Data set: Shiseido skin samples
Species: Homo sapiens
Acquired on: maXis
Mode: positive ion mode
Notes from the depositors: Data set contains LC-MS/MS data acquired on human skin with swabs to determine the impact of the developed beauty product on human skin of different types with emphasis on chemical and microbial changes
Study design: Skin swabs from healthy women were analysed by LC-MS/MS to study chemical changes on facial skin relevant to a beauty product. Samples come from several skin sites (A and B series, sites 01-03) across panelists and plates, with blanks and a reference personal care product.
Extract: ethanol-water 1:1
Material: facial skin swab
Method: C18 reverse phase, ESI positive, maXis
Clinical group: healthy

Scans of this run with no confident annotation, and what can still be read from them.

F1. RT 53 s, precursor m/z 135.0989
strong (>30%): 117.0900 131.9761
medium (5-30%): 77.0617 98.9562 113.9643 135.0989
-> Likely formula C6H14O3 ([M+H]+, ion C6H15O3+).
Fragment ions: 117.0900 = C6H13O2+

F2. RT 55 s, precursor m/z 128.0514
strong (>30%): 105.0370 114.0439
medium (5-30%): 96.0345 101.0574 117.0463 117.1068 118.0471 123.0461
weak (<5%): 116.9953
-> Best ion formula, uncertain: C6H10NS+. A better scan would help confirm this. Some main peaks are unassigned, so the spectrum may be mixed.

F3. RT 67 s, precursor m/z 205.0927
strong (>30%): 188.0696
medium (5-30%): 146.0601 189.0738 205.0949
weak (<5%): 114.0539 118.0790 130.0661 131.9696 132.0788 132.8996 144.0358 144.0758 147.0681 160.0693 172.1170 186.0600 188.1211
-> Candidate ion formulas, none certain: C9H12F3N2+ (score 0.23, explains 38%). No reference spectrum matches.

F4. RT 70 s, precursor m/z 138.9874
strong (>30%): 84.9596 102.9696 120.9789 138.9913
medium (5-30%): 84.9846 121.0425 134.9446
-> Reads as inorganic or metal-containing ion. A better scan would help confirm this.

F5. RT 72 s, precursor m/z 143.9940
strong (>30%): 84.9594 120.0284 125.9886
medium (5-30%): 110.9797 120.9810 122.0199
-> Reads as inorganic or metal-containing ion. A better scan would help confirm this.

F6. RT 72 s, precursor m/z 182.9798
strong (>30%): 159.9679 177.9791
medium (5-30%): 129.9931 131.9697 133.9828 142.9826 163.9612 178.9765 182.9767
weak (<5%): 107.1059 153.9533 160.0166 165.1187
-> Reads as inorganic or metal-containing ion. A better scan would help confirm this.

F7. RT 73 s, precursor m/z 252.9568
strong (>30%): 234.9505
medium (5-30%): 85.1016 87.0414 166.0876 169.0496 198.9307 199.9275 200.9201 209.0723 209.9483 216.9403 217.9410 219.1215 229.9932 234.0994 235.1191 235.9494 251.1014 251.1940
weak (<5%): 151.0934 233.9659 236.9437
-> Reads as inorganic or metal-containing ion.

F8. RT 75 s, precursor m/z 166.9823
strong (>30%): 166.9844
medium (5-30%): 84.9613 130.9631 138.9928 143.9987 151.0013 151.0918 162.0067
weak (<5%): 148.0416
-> Reads as inorganic or metal-containing ion. A better scan would help confirm this.
